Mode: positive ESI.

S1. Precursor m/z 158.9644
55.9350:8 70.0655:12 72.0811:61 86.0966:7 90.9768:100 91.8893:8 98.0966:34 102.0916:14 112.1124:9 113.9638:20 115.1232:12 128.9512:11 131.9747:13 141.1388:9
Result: No confident match or formula. RT 315 s.

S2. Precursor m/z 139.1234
56.9653:5 70.0655:7[C4H8N+ (C4H7N lost)] 72.9374:2 74.0968:20[C4H12N+ (C4H3N lost)] 96.0809:4[C6H10N+ (C2H5N lost)] 97.0649:3 97.0762:6[C5H9N2+ (C3H6 lost)] 98.0966:10[C6H12N+ (C2H3N lost)] 111.0919:7[C6H11N2+ (C2H4 lost)] 113.9640:6 116.9723:8 121.0400:4 122.0604:2 139.1235:100[C8H15N2+ (precursor)]
Result: Best ion formula, uncertain: C8H15N2+. This spectrum alone may not be enough to confirm it. RT 299 s.

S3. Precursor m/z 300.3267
80.9481:14 81.0702:7[C6H9+] 83.0857:10[C6H11+] 89.0597:23 96.9220:7 97.0650:7 133.0862:7 186.9129:7 231.2269:6 254.8997:7 265.1447:6 282.3159:100[C19H40N+ (H2O lost)] 283.3191:23 300.3263:20[C19H42NO+ (precursor)]
Result: A weak lead: SPB 19:0;O, C19H41NO, [M+H]+. RT 317 s.

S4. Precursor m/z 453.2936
89.0600:7 90.9766:6 123.0810:5[C8H11O+] 123.1172:5[C9H15+] 128.0322:31[C3H7NNaO3+] 242.9310:4 248.0150:5 282.2801:12[C18H36NO+] 304.6939:5 313.2748:7[C19H37O3+] 366.2616:18[C19H37NNaO4+ (C3H5NO2 lost)] 419.1352:5 435.2812:6 453.2941:100[C22H42N2NaO6+ (precursor)]
Result: Best ion formula, uncertain: C22H42N2NaO6+. A better scan would help confirm this. RT 321 s.

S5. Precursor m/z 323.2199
57.0704:49[C4H9+] 80.9482:83 85.0651:56[C5H9O+] 95.0858:100[C7H11+] 97.0653:65[C6H9O+] 109.1014:66[C8H13+] 113.0914:50 121.1016:74[C9H13+] 123.0809:70[C8H11O+] 123.1173:63[C9H15+] 199.1704:52[C12H23O2+] 207.1365:57[C11H20NaO2+] 249.1834:81[C14H26NaO2+ (C3H6O2 lost)] 323.2215:51[C17H32NaO4+ (precursor)]
Result: Ion C17H32NaO4+, likely [M+Na]+ of C17H32O4; structure open. This ion alone may not settle the call. RT 292 s.

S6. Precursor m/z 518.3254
86.0966:13[C5H12N+] 91.8893:6 95.0857:6[C7H11+] 99.0442:11[C5H7O2+] 104.1071:100[C5H14NO+] 109.1016:7[C8H13+] 146.9824:15[C2H5NaO4P+] 184.0744:6 199.0957:6 211.7750:6 246.9453:7 274.7144:6 313.2737:6[C19H37O3+] 459.2499:17[C21H41NaO7P+ (C3H9N lost)]
Result: Probably LPC 16:0, C24H50NO7P, as [M+Na]+. RT 316 s.

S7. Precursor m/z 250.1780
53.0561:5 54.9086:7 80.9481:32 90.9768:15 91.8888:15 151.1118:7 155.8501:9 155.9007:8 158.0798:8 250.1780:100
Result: The ion is C13H25NNaO2+. This ion alone may not settle the call. RT 328 s.

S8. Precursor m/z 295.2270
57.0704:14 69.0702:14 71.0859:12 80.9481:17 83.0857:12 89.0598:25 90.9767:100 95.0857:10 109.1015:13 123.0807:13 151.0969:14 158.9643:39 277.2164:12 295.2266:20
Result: The ion is C18H31O3+. Some main peaks are unassigned, so the spectrum may be mixed. RT 302 s.

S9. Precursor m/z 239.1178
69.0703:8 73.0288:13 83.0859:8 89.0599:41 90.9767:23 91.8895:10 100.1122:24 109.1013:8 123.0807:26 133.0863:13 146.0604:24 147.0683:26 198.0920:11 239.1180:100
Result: Best ion formula, uncertain: C15H15N2O+. This spectrum alone may not be enough to confirm it. RT 323 s.

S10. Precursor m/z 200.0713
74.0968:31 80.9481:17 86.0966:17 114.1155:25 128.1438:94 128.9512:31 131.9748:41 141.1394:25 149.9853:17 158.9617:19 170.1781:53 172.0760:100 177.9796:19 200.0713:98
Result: Best ion formula, uncertain: C12H10NO2+. This spectrum alone may not be enough to confirm it. Some main peaks are unassigned, so the spectrum may be mixed. RT 308 s.

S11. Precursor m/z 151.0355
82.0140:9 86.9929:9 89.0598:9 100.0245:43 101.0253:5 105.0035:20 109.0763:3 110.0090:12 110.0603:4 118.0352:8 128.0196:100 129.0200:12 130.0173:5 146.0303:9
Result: Reads as magnesium adduct ion (MgC5H7N2O2+). RT 318 s.

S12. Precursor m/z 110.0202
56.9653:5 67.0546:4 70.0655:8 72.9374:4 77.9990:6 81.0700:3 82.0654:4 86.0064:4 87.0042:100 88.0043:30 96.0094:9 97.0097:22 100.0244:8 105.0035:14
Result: Reads as magnesium adduct ion (MgC2H4N3O+). RT 301 s.

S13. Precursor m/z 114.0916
55.0548:10[C4H7+ (C2H5NO lost)] 58.0656:14[C3H8N+ (C3H4O lost)] 70.0655:37[C4H8N+ (C2H4O lost)] 71.0294:47 72.0282:6 72.0811:100[C4H10N+ (C2H2O lost)] 74.0967:13 80.0346:12 86.0602:7[C4H8NO+ (C2H4 lost)] 86.0840:7 96.0809:27[C6H10N+ (H2O lost)] 97.0649:7[C6H9O+ (NH3 lost)] 98.0967:11 114.0916:73[C6H12NO+ (precursor)]
Result: Ion C6H12NO+, likely [M+H]+ of C6H11NO; structure open. RT 306 s.
Structure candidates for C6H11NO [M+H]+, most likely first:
  3-iminohexan-2-one, CCCC(=N)C(C)=O: 8%
  2-Acetylpyrrolidine, CC(=O)C1CCCN1: 5%
  5-iminohexan-2-one, CC(=N)CCC(C)=O: 3%
  other: 84%

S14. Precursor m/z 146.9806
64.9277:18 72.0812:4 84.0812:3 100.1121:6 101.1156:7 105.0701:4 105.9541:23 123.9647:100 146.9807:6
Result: Reads as inorganic or metal-containing ion. A better scan would help confirm this. RT 311 s.

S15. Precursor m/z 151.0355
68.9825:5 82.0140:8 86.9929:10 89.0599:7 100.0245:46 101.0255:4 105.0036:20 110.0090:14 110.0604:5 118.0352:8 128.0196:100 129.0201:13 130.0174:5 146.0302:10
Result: Reads as magnesium adduct ion (MgC5H7N2O2+). RT 298 s.

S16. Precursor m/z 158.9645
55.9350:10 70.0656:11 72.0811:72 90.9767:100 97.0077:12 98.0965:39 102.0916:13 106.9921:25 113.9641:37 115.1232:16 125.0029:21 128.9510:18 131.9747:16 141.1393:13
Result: Unassigned. RT 294 s.

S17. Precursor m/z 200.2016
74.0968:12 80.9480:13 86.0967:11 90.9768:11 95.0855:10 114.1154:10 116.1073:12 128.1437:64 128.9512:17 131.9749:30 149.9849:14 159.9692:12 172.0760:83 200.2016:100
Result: The ion is C12H26NO+. A better scan would help confirm this. RT 310 s.

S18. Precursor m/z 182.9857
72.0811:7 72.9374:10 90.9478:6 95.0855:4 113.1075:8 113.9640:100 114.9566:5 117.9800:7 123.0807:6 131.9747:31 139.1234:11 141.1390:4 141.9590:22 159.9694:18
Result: Reads as inorganic or metal-containing ion. RT 309 s.

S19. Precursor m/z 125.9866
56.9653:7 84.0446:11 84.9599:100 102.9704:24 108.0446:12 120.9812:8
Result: Reads as calcium adduct ion (CaC3H4NO2+). RT 312 s.

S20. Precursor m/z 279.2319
67.0547:67[C5H7+] 69.0703:33[C5H9+] 80.9481:87 81.0701:100[C6H9+] 82.9451:28 90.9768:26 95.0857:95[C7H11+] 109.1014:58[C8H13+] 121.1015:46[C9H13+] 123.1172:26[C9H15+] 135.1174:25[C10H15+] 149.0237:27 261.2215:31[C18H29O+ (H2O lost)] 279.2321:69[C18H31O2+ (precursor)]
Result: A weak lead: FA 18:2;O, C18H32O3, [M+H-H2O]+. RT 318 s.

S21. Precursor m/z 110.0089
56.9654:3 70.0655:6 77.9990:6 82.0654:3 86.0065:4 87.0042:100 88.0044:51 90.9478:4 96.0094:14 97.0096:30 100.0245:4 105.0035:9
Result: Reads as magnesium adduct ion (MgC3H4NO2+). RT 322 s.

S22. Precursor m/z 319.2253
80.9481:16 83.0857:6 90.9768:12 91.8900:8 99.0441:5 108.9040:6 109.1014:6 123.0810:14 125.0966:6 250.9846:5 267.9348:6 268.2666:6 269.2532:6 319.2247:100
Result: The ion is C18H32NaO3+. This ion alone may not settle the call. RT 322 s.

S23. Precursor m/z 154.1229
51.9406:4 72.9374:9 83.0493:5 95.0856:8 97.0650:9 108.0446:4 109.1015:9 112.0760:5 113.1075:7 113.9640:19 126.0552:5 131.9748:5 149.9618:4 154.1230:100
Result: Best ion formula, uncertain: C9H16NO+. RT 308 s.

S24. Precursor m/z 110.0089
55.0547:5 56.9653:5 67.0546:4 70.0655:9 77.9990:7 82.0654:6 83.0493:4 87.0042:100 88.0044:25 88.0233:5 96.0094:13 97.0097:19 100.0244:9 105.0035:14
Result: Reads as magnesium adduct ion (MgC3H4NO2+). RT 293 s.

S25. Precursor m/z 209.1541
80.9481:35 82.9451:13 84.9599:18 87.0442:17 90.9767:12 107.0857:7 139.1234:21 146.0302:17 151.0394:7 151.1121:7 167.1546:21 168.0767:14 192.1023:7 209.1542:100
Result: Low-mass fragments fit 167.1546 C10H19N2+, 151.1121 C10H15O+, 139.1234 C8H15N2+, 107.0857 C8H11+, 87.0442 C4H7O2+. RT 299 s.

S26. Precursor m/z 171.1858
72.0447:7 72.0812:7[C4H10N+ (C6H13N lost)] 83.0858:4 86.0966:5[C5H12N+ (C5H11N lost)] 88.9527:7 89.0711:11 100.1122:100[C6H14N+ (C4H9N lost)] 101.1156:7 113.1077:6[C6H13N2+ (C4H10 lost)] 128.1437:8[C8H18N+ (C2H5N lost)] 142.1468:24 149.9409:3 150.0146:4 171.1858:7[C10H23N2+ (precursor)]
Result: Ion C10H23N2+, likely [M+H]+ of C10H22N2; structure open. RT 316 s.
Structure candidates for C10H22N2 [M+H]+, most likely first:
  N,N,N',N'-tetraethylethene-1,2-diamine, CCN(C=CN(CC)CC)CC: 17%
  other: 83%

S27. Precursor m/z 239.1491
69.0702:28[C5H9+] 73.0287:23[C3H5O2+] 89.0598:100[C4H9O2+] 90.9767:58 100.1122:58 109.1014:22[C8H13+] 118.0653:16 121.1017:18[C9H13+] 123.0807:63[C8H11O+] 133.0863:53[C6H13O3+] 146.0603:65 147.0682:61 198.0918:20 211.1235:20
Result: Tentatively pentaethylene glycol, OCCOCCOCCOCCOCCO (C10H22O6, [M+H]+). RT 325 s.
Structure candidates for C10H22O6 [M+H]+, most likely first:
  pentaethylene glycol, OCCOCCOCCOCCOCCO: 69%
  other: 31%

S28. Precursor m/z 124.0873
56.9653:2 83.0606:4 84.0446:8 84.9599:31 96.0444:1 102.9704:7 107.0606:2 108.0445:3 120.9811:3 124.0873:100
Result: Best ion formula, uncertain: C6H10N3+. Possibly formed in the source. RT 327 s.

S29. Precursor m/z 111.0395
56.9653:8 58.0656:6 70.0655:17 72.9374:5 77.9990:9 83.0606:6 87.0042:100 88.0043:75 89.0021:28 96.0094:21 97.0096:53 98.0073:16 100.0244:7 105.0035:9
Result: Not annotated. RT 309 s.

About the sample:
Source: Mus musculus
MS platform: Q Exactive
Treatment: mono-colonized with Bacteroides thetatiotaomicron
Material: feces
Data set: Mono-Colonized GF Reporter Mice
